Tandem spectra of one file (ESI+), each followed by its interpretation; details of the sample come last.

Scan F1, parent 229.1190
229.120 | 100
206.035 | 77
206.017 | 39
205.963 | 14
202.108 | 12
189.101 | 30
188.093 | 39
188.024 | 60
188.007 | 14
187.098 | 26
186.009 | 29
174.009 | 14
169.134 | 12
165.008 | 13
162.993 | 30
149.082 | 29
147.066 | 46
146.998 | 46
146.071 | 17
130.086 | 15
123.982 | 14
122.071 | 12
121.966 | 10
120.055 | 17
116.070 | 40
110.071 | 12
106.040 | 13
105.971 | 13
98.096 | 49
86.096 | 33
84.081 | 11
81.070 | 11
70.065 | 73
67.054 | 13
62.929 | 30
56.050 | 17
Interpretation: Tentative composition C11H13N6+. This spectrum alone may not be enough to confirm it. Retention time: 5.4 min.

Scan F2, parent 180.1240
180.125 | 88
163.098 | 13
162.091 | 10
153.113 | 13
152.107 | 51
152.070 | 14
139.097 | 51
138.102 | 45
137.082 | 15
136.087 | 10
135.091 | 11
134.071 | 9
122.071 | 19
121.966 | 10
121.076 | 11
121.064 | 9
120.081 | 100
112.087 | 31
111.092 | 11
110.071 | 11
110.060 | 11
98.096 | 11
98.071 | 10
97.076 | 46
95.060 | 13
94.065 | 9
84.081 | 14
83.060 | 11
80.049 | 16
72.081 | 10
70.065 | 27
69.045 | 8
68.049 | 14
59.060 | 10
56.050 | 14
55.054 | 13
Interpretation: Composition C8H14N5+; not identified further. Estimated probability 0.98. Retention time: 5.5 min.
Possible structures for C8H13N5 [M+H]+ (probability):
- Cc1nc(N)nc(NC2(C)CC2)n1 16%
- other 84%
Assigned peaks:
- 55.054: C4H7+
- 56.050: C3H6N+
- 59.060: C2H7N2+
- 68.049: C4H6N+
- 69.045: C3H5N2+
- 70.065: C4H8N+
- 72.081: C4H10N+
- 80.049: C5H6N+
- 83.060: C4H7N2+ (loss of C4H7N3)
- 84.081: C5H10N+ (loss of C3H4N4)
- 94.065: C6H8N+ (loss of C2H6N4)
- 95.060: C5H7N2+ (loss of C3H7N3)
- 97.076: C5H9N2+ (loss of C3H5N3)
- 98.071: C4H8N3+ (loss of C4H6N2)
- 98.096: C6H12N+ (loss of C2H2N4)
- 110.071: C5H8N3+ (loss of C3H6N2)
- 111.092: C6H11N2+ (loss of C2H3N3)
- 112.087: C5H10N3+ (loss of C3H4N2)
- 121.076: C7H9N2+ (loss of CH5N3)
- 122.071: C6H8N3+ (loss of C2H6N2)
- 134.071: C7H8N3+ (loss of CH6N2)
- 136.087: C7H10N3+ (loss of CH4N2)
- 137.082: C6H9N4+ (loss of C2H5N)
- 138.102: C7H12N3+ (loss of CH2N2)
- 139.097: C6H11N4+ (loss of C2H3N)
- 153.113: C7H13N4+ (loss of HCN)
- 163.098: C8H11N4+ (loss of NH3)
- 180.125: C8H14N5+ precursor

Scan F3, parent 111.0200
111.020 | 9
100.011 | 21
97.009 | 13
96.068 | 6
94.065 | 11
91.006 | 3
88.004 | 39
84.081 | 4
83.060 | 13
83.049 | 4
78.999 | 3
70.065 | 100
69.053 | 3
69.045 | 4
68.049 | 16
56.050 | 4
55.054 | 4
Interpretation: Formula: undetermined. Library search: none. Retention time: 5.6 min.

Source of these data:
Species: Mus musculus
Acquired on: Q Exactive
Study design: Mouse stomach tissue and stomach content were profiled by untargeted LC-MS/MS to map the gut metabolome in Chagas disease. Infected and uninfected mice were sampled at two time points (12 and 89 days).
Sample: material: stomach tissue; method: C8 reverse phase, positive ESI, Q Exactive Plus, ddMS2
Dataset: Mice GIMap Stomach Positive
